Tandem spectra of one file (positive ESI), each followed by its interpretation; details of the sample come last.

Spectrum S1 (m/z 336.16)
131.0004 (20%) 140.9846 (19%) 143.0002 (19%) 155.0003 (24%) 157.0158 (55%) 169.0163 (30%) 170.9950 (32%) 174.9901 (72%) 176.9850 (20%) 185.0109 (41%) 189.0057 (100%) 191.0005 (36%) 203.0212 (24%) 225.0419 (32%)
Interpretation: Likely metal adduct ion. RT = 6.9 min

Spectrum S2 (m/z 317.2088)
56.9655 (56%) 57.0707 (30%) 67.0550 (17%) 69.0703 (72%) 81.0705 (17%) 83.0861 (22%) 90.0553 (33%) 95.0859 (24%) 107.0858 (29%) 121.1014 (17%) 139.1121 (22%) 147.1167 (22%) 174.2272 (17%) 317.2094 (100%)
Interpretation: Fragments with one fitting formula: 147.1167 C11H15+, 139.1121 C9H15O+, 121.1014 C9H13+, 107.0858 C8H11+, 95.0859 C7H11+, 90.0553 C3H8NO2+, 83.0861 C6H11+, 81.0705 C6H9+, 69.0703 C5H9+. RT = 6.9 min

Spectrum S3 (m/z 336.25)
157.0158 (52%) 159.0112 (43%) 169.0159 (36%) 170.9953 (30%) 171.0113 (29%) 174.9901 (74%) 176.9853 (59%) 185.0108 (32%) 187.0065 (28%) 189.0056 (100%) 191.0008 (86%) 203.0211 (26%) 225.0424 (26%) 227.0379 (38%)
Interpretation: Not annotated. RT = 6.9 min

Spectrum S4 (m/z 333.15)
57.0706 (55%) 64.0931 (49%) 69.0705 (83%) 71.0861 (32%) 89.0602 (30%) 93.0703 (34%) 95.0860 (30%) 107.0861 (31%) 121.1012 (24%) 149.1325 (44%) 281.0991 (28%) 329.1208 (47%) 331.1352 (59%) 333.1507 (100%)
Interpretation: Probably not a sample metabolite as such: iron adduct ion, FeC16H27N3O+. RT = 6.9 min

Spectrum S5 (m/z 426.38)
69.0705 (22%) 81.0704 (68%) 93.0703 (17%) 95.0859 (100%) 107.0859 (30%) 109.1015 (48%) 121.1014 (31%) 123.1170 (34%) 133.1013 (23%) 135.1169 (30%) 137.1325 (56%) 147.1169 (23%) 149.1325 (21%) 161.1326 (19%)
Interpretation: Fragments with one fitting formula: 161.1326 C12H17+, 149.1325 C11H17+, 147.1169 C11H15+, 137.1325 C10H17+, 135.1169 C10H15+, 133.1013 C10H13+, 123.1170 C9H15+, 121.1014 C9H13+, 109.1015 C8H13+, 107.0859 C8H11+, 95.0859 C7H11+, 93.0703 C7H9+, 81.0704 C6H9+, 69.0705 C5H9+. RT = 6.9 min

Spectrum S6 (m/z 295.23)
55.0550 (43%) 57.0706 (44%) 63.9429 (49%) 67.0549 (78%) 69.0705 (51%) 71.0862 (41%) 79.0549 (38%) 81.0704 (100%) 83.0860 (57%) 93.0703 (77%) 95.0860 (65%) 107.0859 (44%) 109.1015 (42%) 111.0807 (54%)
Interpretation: Fragments with one fitting formula: 95.0860 C7H11+, 93.0703 C7H9+, 83.0860 C6H11+, 81.0704 C6H9+, 79.0549 C6H7+, 71.0862 C5H11+, 69.0705 C5H9+. RT = 6.9 min

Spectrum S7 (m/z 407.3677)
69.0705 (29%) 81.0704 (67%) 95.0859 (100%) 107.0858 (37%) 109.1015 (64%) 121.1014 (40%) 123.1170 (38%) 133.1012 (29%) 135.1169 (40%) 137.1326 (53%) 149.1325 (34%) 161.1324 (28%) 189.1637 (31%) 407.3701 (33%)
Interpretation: Fragments with one fitting formula: 161.1324 C12H17+, 149.1325 C11H17+, 137.1326 C10H17+, 135.1169 C10H15+, 133.1012 C10H13+, 123.1170 C9H15+, 121.1014 C9H13+, 109.1015 C8H13+, 107.0858 C8H11+, 95.0859 C7H11+, 81.0704 C6H9+, 69.0705 C5H9+. RT = 6.9 min

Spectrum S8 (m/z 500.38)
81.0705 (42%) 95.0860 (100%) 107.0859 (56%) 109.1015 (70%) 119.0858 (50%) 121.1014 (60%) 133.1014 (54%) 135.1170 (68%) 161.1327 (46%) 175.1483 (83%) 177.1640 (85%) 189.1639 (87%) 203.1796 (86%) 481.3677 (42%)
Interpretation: Best ion formula, uncertain: C32H51O4+. The selected precursor is its M+1 isotope peak. RT = 6.9 min

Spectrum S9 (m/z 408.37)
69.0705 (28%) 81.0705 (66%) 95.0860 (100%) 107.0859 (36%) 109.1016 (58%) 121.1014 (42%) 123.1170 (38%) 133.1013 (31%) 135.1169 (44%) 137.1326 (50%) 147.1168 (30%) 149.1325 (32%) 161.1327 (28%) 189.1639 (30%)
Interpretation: Best ion formula, uncertain: C30H47+. The selected precursor is its M+1 isotope peak. RT = 7.0 min

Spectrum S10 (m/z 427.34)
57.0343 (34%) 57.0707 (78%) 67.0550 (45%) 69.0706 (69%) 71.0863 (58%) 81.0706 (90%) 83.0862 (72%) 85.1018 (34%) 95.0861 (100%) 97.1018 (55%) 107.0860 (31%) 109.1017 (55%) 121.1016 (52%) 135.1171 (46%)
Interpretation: Fragments with one fitting formula: 135.1171 C10H15+, 121.1016 C9H13+, 109.1017 C8H13+, 107.0860 C8H11+, 97.1018 C7H13+, 95.0861 C7H11+, 85.1018 C6H13+, 83.0862 C6H11+. RT = 7.0 min

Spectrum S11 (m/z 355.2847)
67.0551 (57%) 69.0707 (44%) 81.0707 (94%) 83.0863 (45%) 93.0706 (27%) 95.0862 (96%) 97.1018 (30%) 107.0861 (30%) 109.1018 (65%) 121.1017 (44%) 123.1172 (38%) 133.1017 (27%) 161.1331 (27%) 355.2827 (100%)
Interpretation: Fragments with one fitting formula: 133.1017 C10H13+, 123.1172 C9H15+, 121.1017 C9H13+, 109.1018 C8H13+, 107.0861 C8H11+, 97.1018 C7H13+, 95.0862 C7H11+. RT = 7.0 min

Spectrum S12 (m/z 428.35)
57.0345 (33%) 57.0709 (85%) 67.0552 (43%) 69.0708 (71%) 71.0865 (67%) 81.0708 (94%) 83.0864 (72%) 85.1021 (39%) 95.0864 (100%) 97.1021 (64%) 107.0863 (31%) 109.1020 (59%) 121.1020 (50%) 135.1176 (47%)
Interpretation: Fragments with one fitting formula: 135.1176 C10H15+. RT = 7.0 min

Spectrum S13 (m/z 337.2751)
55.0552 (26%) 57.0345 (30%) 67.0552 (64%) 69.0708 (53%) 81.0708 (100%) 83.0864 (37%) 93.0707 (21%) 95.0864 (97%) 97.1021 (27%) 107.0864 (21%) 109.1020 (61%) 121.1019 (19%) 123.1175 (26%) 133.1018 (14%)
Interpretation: Fragments with one fitting formula: 133.1018 C10H13+, 123.1175 C9H15+, 121.1019 C9H13+. RT = 7.0 min

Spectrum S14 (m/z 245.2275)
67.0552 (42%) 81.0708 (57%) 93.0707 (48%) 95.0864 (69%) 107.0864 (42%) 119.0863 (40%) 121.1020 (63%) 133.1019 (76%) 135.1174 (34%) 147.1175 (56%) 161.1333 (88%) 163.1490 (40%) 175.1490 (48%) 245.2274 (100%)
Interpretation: Fragments with one fitting formula: 161.1333 C12H17+, 147.1175 C11H15+, 135.1174 C10H15+, 133.1019 C10H13+. RT = 7.0 min

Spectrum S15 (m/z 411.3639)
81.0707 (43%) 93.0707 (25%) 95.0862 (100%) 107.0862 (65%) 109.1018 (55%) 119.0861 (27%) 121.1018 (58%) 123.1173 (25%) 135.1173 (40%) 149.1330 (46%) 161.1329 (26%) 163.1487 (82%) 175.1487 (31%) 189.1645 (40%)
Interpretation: Fragments with one fitting formula: 163.1487 C12H19+, 161.1329 C12H17+, 149.1330 C11H17+, 135.1173 C10H15+, 123.1173 C9H15+, 121.1018 C9H13+, 119.0861 C9H11+, 109.1018 C8H13+, 107.0862 C8H11+, 95.0862 C7H11+. RT = 7.0 min

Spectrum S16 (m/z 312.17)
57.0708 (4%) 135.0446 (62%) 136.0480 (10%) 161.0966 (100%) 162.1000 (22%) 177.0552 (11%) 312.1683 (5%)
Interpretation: Not annotated. RT = 7.0 min

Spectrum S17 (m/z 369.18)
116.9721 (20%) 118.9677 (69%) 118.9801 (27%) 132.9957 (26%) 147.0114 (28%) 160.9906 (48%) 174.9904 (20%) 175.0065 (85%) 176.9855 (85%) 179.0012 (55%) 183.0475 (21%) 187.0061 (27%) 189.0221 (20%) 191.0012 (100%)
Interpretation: Likely metal adduct ion. RT = 7.0 min

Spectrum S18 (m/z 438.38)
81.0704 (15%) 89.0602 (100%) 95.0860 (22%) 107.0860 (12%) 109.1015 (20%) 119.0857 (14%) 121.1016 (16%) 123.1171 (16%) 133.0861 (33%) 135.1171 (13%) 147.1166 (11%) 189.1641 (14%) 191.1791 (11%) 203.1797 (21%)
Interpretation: Fragments with one fitting formula: 135.1171 C10H15+, 133.0861 C6H13O3+, 123.1171 C9H15+, 121.1016 C9H13+, 119.0857 C9H11+, 109.1015 C8H13+, 107.0860 C8H11+, 95.0860 C7H11+, 89.0602 C4H9O2+, 81.0704 C6H9+. Often a marker: 133.0861 (polyethylene glycol unit), 89.0602 (polyethylene glycol unit); isomers are possible. RT = 7.1 min

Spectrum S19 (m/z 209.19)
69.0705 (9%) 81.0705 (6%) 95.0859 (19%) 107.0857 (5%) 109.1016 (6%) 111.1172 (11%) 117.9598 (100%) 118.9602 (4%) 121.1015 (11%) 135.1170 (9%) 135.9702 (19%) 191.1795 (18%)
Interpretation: Fragments with one fitting formula: 135.1170 C10H15+, 121.1015 C9H13+, 111.1172 C8H15+, 109.1016 C8H13+, 107.0857 C8H11+, 95.0859 C7H11+, 81.0705 C6H9+, 69.0705 C5H9+. RT = 7.1 min

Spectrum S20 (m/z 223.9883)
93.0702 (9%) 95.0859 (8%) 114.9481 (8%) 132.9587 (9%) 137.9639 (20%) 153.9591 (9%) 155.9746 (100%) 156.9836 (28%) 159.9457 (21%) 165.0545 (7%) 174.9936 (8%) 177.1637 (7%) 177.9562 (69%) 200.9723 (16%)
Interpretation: Likely inorganic or metal-containing ion. RT = 7.1 min

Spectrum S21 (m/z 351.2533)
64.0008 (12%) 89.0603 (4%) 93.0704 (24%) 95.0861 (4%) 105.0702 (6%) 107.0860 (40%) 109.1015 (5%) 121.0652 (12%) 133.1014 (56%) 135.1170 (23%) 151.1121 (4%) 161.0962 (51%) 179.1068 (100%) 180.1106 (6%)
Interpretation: Fragments with one fitting formula: 135.1170 C10H15+, 133.1014 C10H13+, 121.0652 C8H9O+, 109.1015 C8H13+, 107.0860 C8H11+, 105.0702 C8H9+, 93.0704 C7H9+. RT = 7.1 min

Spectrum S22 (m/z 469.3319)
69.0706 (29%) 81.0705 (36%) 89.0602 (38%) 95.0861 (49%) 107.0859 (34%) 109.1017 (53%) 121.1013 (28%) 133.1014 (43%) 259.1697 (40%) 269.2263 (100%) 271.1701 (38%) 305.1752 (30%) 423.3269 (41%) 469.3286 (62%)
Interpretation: Fragments with one fitting formula: 133.1014 C10H13+, 121.1013 C9H13+, 109.1017 C8H13+, 107.0859 C8H11+, 95.0861 C7H11+, 89.0602 C4H9O2+, 81.0705 C6H9+. Often a marker: 89.0602 (polyethylene glycol unit); isomers are possible. RT = 7.1 min

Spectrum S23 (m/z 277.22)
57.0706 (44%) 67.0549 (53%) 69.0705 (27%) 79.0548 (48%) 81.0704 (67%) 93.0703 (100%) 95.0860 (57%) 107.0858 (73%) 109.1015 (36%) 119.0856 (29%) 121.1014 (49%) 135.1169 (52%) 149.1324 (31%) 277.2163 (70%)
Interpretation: No confident match or formula. RT = 7.1 min

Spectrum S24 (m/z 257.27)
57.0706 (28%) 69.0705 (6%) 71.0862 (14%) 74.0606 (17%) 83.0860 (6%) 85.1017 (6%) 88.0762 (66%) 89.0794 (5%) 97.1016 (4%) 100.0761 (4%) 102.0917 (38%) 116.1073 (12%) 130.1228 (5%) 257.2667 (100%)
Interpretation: No annotation. RT = 7.1 min

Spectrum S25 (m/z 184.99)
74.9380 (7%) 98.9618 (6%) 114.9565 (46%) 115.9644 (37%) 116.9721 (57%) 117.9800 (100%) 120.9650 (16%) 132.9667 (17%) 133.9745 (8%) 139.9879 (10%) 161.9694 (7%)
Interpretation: Likely inorganic or metal-containing ion. RT = 7.1 min

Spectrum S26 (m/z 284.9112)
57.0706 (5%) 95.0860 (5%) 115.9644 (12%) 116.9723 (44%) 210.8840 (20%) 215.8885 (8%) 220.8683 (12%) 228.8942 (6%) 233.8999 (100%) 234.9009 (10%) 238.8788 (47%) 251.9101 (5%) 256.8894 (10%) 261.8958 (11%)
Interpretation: Likely inorganic or metal-containing ion. RT = 7.1 min

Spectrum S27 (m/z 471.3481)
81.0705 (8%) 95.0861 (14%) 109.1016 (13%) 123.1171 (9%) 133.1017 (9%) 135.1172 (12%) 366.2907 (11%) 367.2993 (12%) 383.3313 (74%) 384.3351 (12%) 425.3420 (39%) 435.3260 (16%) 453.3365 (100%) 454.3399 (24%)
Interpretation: Fragments with one fitting formula: 135.1172 C10H15+, 133.1017 C10H13+, 123.1171 C9H15+, 109.1016 C8H13+, 95.0861 C7H11+, 81.0705 C6H9+. RT = 7.2 min

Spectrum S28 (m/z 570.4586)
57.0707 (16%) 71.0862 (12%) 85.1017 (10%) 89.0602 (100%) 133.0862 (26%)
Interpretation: Fragments with one fitting formula: 133.0862 C6H13O3+, 89.0602 C4H9O2+, 85.1017 C6H13+, 71.0862 C5H11+. Often a marker: 133.0862 (polyethylene glycol unit), 89.0602 (polyethylene glycol unit); isomers are possible. RT = 7.2 min

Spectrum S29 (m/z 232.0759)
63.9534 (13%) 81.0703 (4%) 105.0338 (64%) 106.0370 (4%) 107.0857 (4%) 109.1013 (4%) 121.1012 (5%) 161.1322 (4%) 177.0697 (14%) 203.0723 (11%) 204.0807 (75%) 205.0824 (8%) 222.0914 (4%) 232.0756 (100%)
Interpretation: No confident match or formula. RT = 7.2 min

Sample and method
Sample origin: Euphorbiaceae
Acquired on: Q-Exactive Plus
Preparation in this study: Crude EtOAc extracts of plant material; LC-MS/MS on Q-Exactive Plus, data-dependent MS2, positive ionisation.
Method: Q-Exactive Plus, ddMS2, positive mode
Extract: ethyl acetate
Setting: New Caledonia
Material: plant crude extract
Project: New Caledonian Euphorbiaceae part2
Accession: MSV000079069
